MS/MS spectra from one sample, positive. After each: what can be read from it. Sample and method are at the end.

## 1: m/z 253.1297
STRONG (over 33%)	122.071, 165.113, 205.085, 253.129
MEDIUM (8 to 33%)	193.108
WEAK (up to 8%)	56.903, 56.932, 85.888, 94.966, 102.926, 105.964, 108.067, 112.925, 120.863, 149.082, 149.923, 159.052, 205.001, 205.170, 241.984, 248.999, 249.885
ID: Neutral losses: C2H4O2 to 193.108. By mass alone: 165.113 C8H13N4+, 149.082 C7H9N4+, 122.071 C6H8N3+. No confident formula. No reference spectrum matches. Retention time: 46 s.

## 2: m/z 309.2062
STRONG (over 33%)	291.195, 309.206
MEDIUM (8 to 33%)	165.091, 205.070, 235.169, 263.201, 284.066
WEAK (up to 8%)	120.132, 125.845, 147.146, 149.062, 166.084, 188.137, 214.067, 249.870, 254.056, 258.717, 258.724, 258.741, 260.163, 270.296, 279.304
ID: Ion C18H29O4+, likely [M+H]+ of C18H28O4; structure open. (p = 0.86). Retention time: 479 s.
Peak assignments: 165.091 C10H13O2+; 235.169 C15H23O2+ loss of C3H6O2; 263.201 C17H27O2+ loss of CH2O2; 291.195 C18H27O3+ loss of H2O; 309.206 precursor

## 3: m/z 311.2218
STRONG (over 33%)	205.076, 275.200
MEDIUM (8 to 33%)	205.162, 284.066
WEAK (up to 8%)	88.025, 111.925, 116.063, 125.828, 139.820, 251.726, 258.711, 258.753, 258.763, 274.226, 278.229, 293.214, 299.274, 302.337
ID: Ion C18H31O4+, likely [M+H]+ of C18H30O4; structure open. (p = 0.72). Retention time: 632 s.
Peak assignments: 275.200 C18H27O2+ loss of 2 H2O

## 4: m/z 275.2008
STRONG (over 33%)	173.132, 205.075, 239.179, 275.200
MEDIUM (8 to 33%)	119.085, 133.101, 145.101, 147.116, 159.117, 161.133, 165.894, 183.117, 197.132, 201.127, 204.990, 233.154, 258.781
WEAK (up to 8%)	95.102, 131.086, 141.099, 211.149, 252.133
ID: Tentative composition C18H27O2+. The call may need more than this one scan. (p = 0.69). Retention time: 652 s.
Peak assignments: 119.085 C9H11+; 131.086 C10H11+; 133.101 C10H13+; 145.101 C11H13+; 147.116 C11H15+; 159.117 C12H15+; 161.133 C12H17+; 173.132 C13H17+; 197.132 C15H17+ loss of C3H10O2; 201.127 C14H17O+ loss of C4H10O; 211.149 C16H19+ loss of C2H8O2; 233.154 C15H21O2+ loss of C3H6; 239.179 C18H23+ loss of 2 H2O; 275.200 precursor

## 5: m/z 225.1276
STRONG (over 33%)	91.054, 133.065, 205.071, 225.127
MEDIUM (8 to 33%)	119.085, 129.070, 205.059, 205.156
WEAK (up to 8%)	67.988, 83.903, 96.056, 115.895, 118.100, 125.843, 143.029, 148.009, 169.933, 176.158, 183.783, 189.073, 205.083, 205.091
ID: By mass alone: 129.070 C10H9+, 119.085 C9H11+, 91.054 C7H7+. Often a marker: 91.054 (benzyl or tropylium); isomers are possible. No confident formula. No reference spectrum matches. Retention time: 792 s.

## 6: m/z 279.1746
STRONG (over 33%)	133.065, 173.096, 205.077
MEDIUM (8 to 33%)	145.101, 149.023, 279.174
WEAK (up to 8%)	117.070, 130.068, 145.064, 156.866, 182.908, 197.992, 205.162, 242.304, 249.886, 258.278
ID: By mass alone: 145.101 C11H13+, 117.070 C9H9+. No confident formula. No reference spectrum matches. Retention time: 1353 s.

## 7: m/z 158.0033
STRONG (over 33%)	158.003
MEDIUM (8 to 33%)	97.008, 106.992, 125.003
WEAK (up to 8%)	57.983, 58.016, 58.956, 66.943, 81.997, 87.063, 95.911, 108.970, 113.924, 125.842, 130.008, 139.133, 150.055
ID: Neutral losses: CO to 130.008. No confident formula. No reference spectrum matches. Retention time: 2389 s.

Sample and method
Listed for the study as a whole: microalgae, Cladophora, Ascophyllum nodosum, Saccorhiza polyschides
MS platform: LTQ Orbitrap
Material: microalgal culture extract
Strain: CCAP 914-1
Extract: ethyl acetate
Data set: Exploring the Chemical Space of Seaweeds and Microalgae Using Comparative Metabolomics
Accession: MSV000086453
